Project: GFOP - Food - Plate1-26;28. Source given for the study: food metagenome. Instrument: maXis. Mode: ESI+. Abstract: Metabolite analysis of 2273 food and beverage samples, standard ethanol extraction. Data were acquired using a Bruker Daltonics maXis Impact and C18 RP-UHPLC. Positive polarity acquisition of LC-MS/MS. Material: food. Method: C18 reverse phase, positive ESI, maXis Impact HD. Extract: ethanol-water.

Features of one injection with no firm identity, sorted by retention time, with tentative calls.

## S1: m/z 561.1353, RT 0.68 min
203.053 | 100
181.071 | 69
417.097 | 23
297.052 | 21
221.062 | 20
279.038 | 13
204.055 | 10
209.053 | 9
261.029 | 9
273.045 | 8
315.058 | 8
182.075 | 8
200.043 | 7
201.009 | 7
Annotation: Best ion formula, uncertain: C20H30N2NaO13S+. Another ion of the same compound would help confirm this.
Peak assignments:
181.071: C6H13O6+
201.009: C8H6N2NaOS+
209.053: C7H10N2NaO4+

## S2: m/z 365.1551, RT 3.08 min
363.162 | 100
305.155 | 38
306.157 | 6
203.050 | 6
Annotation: Best ion formula, uncertain: C14H30KO8+. Another ion of the same compound would help confirm this. Much of the strong signal is not assigned to this ion.

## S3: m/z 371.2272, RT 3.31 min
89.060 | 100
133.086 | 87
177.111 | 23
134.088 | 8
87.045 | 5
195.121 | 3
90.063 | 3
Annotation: Tentatively Octaethylene glycol, OCCOCCOCCOCCOCCOCCOCCOCCO (C16H34O9, [M+H]+). Likely class: Organooxygen compounds.
Peak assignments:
87.045: C4H7O2+
89.060: C4H9O2+
133.086: C6H13O3+
177.111: C8H17O4+
Structure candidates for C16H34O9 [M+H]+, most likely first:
Octaethylene glycol, OCCOCCOCCOCCOCCOCCOCCOCCO, p=0.69
other, p=0.31

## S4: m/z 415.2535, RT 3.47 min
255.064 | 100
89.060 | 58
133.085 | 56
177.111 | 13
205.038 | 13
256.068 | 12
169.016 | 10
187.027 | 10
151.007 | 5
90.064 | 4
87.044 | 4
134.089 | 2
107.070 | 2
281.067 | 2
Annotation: Best ion formula, uncertain: C18H39O10+. Much of the strong signal is not assigned to this ion.

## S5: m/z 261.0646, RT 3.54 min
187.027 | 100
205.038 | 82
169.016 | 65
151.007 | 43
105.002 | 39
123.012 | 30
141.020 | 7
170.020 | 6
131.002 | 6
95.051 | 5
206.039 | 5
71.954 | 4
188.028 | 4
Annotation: Reads as calcium adduct ion (CaC9H17O6+).

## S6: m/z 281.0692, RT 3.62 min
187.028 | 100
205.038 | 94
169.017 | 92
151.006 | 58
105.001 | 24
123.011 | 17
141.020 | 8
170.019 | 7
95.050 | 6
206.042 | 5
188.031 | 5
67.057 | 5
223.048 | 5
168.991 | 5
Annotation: Reads as calcium adduct ion (CaC12H17O5+).

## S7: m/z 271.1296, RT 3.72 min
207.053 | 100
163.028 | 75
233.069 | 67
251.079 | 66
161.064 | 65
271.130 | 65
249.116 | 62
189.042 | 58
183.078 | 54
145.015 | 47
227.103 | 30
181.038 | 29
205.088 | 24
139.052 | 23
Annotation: Reads as calcium adduct ion (CaC9H24N2O3Na+).

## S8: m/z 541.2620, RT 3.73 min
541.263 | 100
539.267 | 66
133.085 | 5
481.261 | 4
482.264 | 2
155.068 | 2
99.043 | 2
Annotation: Composition C22H46KO12+; not identified further. Another ion of the same compound would help confirm this.

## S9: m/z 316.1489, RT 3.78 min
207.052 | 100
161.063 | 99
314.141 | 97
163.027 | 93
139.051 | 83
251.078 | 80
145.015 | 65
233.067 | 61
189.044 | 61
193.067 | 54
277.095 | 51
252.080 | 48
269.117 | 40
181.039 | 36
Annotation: Reads as calcium adduct ion (CaC13H28N2O2S+).

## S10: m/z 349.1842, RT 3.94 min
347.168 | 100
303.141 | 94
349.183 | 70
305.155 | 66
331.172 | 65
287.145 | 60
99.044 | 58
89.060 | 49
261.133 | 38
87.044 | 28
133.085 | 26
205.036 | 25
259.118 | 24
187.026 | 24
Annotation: Mass differences fit H2O to 331.172, C2H6O to 303.141. Low-mass fragments fit 89.060 C4H9O2+, 87.044 C4H7O2+. Commonly read as 89.060 (polyethylene glycol unit), though other structures fit.

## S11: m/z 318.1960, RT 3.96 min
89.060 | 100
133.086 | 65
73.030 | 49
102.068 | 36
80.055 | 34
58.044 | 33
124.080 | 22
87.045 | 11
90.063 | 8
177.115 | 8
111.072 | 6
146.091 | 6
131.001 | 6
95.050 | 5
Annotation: Low-mass fragments fit 89.060 C4H9O2+, 87.045 C4H7O2+, 73.030 C3H5O2+. Commonly read as 89.060 (polyethylene glycol unit), though other structures fit.

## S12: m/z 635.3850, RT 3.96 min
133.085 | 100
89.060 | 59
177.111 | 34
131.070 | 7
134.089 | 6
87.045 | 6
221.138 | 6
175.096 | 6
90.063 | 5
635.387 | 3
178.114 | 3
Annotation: Likely HO-PEG14-OH, OCCOCCOCCOCCOCCOCCOCCOCCOCCOCCOCCOCCOCCOCCO (C28H58O15, [M+H]+). Likely class: Organooxygen compounds.
Peak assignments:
87.045: C4H7O2+
89.060: C4H9O2+ (*CCOCCO)
131.070: C6H11O3+
133.085: C6H13O3+ (*CCOCCOCCO)
175.096: C8H15O4+
177.111: C8H17O4+ (*CCOCCOCCOCCO)
221.138: C10H21O5+ (*CCOCCOCCOCCOCCO)
635.387: C28H59O15+ (precursor)
Structure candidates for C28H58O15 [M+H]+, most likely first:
HO-PEG14-OH, OCCOCCOCCOCCOCCOCCOCCOCCOCCOCCOCCOCCOCCOCCO, p=0.82
other, p=0.18

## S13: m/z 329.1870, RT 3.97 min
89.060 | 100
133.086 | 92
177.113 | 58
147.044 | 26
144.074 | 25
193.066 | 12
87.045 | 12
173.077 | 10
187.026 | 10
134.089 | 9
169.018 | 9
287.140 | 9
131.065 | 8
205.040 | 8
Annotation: Best ion formula, uncertain: C19H25N2O3+. This scan alone may not settle the call.
Peak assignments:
87.045: C4H7O2+
147.044: C9H7O2+
287.140: C16H19N2O3+ (C3H6 lost)
Structure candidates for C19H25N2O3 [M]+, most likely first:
C[N+](C)(C)CCOC(=O)c1ccc(NCc2ccccc2O)cc1 (in silico), p=0.12
other, p=0.88

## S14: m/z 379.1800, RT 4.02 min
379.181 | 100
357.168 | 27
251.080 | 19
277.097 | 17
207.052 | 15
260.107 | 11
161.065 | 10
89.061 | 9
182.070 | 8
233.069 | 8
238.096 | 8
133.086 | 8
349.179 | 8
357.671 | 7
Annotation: Low-mass fragments fit 89.061 C4H9O2+. Commonly read as 89.061 (polyethylene glycol unit), though other structures fit.

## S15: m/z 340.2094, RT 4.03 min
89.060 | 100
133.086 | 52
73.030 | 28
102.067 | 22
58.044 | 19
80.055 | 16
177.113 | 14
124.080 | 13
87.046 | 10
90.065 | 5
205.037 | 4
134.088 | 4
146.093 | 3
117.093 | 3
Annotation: Low-mass fragments fit 89.060 C4H9O2+. Commonly read as 89.060 (polyethylene glycol unit), though other structures fit. Candidate ion formulas, none certain: C18H30NO5+ (47% of fragment height).

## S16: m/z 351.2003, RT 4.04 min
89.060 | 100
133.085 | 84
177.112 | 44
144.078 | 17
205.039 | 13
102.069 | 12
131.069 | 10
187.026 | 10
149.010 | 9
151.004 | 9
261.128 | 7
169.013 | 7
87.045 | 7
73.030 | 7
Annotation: Low-mass fragments fit 89.060 C4H9O2+, 87.045 C4H7O2+. Commonly read as 89.060 (polyethylene glycol unit), though other structures fit.

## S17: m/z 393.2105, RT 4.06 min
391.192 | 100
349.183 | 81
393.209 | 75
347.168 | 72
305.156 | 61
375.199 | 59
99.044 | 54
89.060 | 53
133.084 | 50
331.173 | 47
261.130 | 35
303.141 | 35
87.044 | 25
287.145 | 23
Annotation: Best ion formula, uncertain: C16H34NaO9+.
Peak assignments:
87.044: C4H7O2+
89.060: C4H9O2+
99.044: C5H7O2+
133.084: C6H13O3+
261.130: C10H22NaO6+
287.145: C12H24NaO6+
347.168: C14H28NaO8+ (C2H6O lost)
375.199: C16H32NaO8+ (H2O lost)
393.209: C16H34NaO9+ (precursor)

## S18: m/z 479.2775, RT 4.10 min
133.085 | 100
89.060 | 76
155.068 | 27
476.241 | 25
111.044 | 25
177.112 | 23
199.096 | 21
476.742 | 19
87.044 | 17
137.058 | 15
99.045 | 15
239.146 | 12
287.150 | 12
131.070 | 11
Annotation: Best ion formula, uncertain: C28H40NaO5+. Another ion of the same compound would help confirm this.
Peak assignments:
87.044: C4H7O2+
99.045: C5H7O2+
111.044: C6H7O2+
131.070: C6H11O3+
155.068: C6H12NaO3+
199.096: C10H15O4+

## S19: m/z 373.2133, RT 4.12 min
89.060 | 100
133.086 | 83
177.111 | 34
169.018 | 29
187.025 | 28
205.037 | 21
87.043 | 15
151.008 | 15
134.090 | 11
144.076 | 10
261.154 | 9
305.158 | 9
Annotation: Low-mass fragments fit 89.060 C4H9O2+, 87.043 C4H7O2+. Commonly read as 89.060 (polyethylene glycol unit), though other structures fit.

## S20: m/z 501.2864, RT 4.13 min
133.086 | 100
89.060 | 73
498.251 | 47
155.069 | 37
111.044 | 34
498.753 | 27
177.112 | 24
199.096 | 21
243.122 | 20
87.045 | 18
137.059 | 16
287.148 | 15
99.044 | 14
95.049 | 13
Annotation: Low-mass fragments fit 89.060 C4H9O2+, 87.045 C4H7O2+. Commonly read as 89.060 (polyethylene glycol unit), though other structures fit.

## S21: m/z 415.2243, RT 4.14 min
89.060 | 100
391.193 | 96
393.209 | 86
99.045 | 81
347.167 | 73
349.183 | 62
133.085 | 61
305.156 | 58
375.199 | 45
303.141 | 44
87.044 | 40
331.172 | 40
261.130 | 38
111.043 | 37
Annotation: Low-mass fragments fit 89.060 C4H9O2+, 87.044 C4H7O2+. Commonly read as 89.060 (polyethylene glycol unit), though other structures fit.

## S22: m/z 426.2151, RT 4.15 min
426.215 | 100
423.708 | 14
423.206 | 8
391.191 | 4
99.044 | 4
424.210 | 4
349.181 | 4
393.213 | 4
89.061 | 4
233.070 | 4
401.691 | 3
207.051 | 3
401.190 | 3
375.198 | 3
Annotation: Best ion formula, uncertain: C21H32NO8+. Another ion of the same compound would help confirm this.

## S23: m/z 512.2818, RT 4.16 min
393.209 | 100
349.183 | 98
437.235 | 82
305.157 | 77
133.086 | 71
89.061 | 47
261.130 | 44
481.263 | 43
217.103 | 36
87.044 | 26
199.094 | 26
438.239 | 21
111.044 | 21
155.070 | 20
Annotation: Low-mass fragments fit 89.061 C4H9O2+, 87.044 C4H7O2+. Commonly read as 89.061 (polyethylene glycol unit), though other structures fit.

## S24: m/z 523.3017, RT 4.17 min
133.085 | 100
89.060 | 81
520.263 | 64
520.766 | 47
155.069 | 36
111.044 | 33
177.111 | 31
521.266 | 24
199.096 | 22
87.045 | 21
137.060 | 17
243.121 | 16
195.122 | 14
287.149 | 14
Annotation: Low-mass fragments fit 89.060 C4H9O2+, 87.045 C4H7O2+. Commonly read as 89.060 (polyethylene glycol unit), though other structures fit.

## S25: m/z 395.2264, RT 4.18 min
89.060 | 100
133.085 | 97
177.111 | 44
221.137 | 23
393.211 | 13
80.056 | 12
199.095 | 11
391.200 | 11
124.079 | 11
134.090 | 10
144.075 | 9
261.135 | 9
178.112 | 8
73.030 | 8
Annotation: Reads as magnesium adduct ion (MgC18H33N3O5+).

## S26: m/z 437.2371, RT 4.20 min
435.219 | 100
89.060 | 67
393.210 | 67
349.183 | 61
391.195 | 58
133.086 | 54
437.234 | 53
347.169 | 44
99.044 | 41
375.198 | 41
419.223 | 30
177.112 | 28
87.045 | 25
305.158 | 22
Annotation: Best ion formula, uncertain: C18H38NaO10+. Another ion of the same compound would help confirm this.
Peak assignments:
87.045: C4H7O2+
89.060: C4H9O2+
99.044: C5H7O2+
133.086: C6H13O3+
177.112: C8H17O4+
305.158: C12H26NaO7+
391.195: C16H32NaO9+ (C2H6O lost)
419.223: C18H36NaO9+ (H2O lost)
437.234: C18H38NaO10+ (precursor)

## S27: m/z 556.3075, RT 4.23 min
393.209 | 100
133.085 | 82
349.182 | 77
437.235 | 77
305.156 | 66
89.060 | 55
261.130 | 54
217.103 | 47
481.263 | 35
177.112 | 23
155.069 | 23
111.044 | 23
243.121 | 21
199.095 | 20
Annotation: Low-mass fragments fit 89.060 C4H9O2+. Commonly read as 89.060 (polyethylene glycol unit), though other structures fit.

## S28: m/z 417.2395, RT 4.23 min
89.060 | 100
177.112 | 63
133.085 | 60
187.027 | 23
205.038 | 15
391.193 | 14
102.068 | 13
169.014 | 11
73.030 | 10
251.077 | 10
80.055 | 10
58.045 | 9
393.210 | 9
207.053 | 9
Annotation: Reads as magnesium adduct ion (MgC13H37N4O9+).

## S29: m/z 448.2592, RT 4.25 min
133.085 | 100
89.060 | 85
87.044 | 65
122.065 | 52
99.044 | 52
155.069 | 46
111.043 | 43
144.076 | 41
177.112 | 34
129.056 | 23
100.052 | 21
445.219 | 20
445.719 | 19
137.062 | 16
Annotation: Low-mass fragments fit 89.060 C4H9O2+, 87.044 C4H7O2+. Commonly read as 89.060 (polyethylene glycol unit), though other structures fit.
